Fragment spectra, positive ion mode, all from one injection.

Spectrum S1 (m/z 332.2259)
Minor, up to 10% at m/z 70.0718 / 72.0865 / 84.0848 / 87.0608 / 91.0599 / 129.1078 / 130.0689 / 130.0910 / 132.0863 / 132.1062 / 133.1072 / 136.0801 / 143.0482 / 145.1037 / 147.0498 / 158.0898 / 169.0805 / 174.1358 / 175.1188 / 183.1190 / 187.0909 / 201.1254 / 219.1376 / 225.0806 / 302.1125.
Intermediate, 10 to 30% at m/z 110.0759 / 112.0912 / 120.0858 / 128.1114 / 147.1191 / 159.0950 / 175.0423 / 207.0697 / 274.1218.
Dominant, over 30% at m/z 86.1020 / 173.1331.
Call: Best ion formula, uncertain: C20H30NO3+. This spectrum alone may not be enough to confirm it. Much of the strong signal is not assigned to this ion. It comes off at 3.5 min.

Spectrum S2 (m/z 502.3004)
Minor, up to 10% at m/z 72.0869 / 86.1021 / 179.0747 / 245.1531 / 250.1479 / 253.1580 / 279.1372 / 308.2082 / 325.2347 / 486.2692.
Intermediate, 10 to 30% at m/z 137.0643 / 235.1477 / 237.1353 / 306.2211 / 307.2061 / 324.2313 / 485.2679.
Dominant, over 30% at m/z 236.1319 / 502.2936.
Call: Formula candidates: C29H44NO4S+ (score 0.22, explains 85%). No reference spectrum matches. It comes off at 3.6 min.

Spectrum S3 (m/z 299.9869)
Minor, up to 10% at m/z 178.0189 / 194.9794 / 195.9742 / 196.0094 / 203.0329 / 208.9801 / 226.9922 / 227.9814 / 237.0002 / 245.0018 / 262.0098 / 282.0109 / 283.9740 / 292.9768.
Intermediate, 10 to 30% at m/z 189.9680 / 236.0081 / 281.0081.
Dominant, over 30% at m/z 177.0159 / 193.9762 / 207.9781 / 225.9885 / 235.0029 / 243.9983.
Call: Reads as metal adduct ion. It comes off at 4.0 min.

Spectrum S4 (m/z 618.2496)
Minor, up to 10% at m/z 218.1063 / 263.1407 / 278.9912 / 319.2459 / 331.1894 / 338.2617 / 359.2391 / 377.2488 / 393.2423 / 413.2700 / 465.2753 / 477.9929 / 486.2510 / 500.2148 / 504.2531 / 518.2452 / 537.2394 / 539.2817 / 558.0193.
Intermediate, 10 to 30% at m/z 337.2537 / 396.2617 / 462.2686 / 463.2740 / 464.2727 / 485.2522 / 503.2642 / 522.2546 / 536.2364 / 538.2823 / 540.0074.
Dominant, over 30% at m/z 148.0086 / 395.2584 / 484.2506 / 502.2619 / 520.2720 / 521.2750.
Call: Best ion formula, uncertain: C26H46NNaO10PS+. It comes off at 4.2 min.

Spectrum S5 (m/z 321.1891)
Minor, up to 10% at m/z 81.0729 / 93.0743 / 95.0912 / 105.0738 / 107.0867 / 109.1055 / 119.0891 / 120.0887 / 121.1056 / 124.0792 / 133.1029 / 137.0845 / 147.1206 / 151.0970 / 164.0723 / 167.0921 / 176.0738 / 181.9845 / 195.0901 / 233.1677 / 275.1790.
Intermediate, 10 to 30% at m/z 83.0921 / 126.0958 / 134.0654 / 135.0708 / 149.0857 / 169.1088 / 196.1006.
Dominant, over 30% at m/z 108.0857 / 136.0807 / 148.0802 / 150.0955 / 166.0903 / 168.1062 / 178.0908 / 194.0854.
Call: No formula scored well. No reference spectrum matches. It comes off at 4.3 min.

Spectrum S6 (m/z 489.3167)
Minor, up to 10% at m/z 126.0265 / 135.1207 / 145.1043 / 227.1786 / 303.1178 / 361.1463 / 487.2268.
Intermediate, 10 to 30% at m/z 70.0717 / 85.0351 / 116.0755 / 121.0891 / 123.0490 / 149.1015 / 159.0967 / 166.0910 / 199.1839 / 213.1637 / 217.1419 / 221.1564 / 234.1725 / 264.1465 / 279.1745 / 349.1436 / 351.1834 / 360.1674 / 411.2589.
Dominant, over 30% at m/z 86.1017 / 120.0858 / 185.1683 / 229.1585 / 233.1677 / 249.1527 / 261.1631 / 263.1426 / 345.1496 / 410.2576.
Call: Formula candidates: C28H45N2O3S+ (score 0.10, explains 67%). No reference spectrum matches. It comes off at 4.3 min.

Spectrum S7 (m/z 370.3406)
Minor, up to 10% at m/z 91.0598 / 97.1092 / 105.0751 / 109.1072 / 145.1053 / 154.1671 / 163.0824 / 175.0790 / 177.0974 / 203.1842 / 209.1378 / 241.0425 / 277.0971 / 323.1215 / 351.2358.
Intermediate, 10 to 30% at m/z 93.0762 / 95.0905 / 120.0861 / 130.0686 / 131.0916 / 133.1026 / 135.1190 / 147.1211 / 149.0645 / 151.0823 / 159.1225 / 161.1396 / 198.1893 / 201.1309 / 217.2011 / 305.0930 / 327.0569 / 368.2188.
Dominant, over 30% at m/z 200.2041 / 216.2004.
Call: No formula scored well. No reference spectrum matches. It comes off at 4.5 min.

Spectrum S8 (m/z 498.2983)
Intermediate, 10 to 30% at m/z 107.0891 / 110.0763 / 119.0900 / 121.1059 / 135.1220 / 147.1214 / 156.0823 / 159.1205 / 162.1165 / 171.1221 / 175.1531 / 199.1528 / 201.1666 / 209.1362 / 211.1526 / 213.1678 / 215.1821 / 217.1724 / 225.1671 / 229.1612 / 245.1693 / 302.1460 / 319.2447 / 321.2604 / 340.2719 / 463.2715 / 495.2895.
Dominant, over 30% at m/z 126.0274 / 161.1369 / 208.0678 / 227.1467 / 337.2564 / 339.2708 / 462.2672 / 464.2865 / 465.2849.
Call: No formula scored well. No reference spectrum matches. It comes off at 4.7 min.

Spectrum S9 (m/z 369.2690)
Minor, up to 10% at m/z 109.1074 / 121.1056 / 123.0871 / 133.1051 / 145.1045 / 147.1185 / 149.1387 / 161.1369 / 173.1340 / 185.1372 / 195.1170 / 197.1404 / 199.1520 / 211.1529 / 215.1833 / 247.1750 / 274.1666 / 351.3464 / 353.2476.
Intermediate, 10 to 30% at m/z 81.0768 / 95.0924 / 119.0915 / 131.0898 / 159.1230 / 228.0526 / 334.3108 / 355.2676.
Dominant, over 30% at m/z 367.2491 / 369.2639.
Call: Best ion formula, uncertain: C21H37O5+. This scan alone may not settle the call. It comes off at 5.6 min.

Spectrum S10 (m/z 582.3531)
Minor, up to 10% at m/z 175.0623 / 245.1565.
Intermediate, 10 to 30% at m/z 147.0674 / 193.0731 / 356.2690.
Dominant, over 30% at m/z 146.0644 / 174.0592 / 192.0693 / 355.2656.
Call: Best ion formula, uncertain: C30H50N3O6S+. The selected precursor is its M+2 isotope peak. It comes off at 6.3 min.

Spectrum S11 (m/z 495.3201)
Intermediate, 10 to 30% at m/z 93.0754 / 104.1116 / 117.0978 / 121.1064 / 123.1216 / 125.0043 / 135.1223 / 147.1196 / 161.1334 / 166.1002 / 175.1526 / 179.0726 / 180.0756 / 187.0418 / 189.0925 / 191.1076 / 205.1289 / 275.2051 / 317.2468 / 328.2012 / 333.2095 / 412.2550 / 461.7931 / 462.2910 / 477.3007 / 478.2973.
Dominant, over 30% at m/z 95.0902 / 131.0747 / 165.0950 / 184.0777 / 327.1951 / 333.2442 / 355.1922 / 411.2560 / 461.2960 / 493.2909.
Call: Best ion formula, uncertain: C23H48N2O7P+. Another ion of the same compound would help confirm this. It comes off at 6.4 min.
Peak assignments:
- 161.1334 = C12H17+
- 179.0726 = C10H11O3+
- 184.0777 = C12H10NO+
- 189.0925 = C12H13O2+
- 191.1076 = C12H15O2+
- 327.1951 = C14H32O6P+
- 333.2095 = C20H29O4+
- 333.2442 = C21H33O3+
- 355.1922 = C15H32O7P+
- 478.2973 = C23H45NO7P+ (loss of NH3)

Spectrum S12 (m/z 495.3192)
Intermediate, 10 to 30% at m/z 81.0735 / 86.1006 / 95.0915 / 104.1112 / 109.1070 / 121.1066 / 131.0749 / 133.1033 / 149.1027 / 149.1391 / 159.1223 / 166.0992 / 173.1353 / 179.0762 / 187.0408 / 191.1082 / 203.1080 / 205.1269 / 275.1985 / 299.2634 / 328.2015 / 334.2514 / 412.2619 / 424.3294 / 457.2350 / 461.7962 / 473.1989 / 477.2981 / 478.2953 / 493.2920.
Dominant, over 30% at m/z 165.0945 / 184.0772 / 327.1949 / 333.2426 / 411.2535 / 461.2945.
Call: Precursor loses NH3 to 478.2953. No formula scored well. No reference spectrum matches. It comes off at 6.4 min.

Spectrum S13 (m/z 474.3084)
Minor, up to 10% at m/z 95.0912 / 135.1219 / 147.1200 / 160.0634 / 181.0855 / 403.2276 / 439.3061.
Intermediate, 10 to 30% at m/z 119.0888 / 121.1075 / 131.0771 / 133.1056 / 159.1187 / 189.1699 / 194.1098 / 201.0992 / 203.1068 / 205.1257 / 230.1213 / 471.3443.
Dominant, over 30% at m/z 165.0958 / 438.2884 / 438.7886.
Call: Precursor loses 2 H2O to 438.2884. No formula scored well. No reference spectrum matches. It comes off at 7.2 min.

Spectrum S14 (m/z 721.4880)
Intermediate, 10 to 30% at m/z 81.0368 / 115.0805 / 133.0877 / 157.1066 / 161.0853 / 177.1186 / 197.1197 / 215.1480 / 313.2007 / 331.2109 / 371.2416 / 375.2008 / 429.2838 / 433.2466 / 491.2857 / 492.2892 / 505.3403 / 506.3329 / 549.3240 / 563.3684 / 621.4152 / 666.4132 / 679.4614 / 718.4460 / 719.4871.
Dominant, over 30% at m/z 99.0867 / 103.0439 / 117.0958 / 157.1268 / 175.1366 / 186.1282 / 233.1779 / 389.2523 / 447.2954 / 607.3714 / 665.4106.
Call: Best ion formula, uncertain: C39H70NaO10+. This spectrum alone may not be enough to confirm it. It comes off at 8.5 min.

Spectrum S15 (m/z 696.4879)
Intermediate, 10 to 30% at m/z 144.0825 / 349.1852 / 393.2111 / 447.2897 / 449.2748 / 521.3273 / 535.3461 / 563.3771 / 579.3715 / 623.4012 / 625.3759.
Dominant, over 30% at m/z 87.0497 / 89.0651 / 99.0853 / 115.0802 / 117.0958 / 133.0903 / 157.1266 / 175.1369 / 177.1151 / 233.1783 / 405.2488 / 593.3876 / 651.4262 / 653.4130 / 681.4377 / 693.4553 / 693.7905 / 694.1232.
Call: Precursor loses C2H7N to 651.4262. No formula scored well. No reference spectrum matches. It comes off at 9.2 min.

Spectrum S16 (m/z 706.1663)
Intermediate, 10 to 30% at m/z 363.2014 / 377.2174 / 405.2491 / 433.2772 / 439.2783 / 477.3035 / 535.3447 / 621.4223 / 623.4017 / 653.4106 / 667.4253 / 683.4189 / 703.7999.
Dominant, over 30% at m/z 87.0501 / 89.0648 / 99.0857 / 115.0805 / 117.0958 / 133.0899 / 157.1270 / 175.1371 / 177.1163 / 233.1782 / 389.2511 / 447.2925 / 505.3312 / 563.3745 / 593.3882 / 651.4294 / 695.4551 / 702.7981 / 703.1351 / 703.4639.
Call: No formula scored well. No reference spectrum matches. It comes off at 9.6 min.

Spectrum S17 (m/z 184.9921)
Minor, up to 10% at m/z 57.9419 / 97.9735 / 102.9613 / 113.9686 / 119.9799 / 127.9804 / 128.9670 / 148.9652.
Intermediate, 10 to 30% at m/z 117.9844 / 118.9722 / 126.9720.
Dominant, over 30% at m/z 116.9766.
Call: Reads as inorganic or metal-containing ion. It comes off at 12.4 min.

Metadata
Source: Mus musculus
MS platform: impact
Latitude and longitude as deposited: 32.84 N, 117.26 W
Infection phase: post
Method: LC-MS C18 positive ESI, maXis Impact
Time: day 14 post-infection
Health: Chagas disease (infected)
Treatment: Trypanosoma cruzi infection (CL+Luc)
Extract: 50% methanol
Material: feces
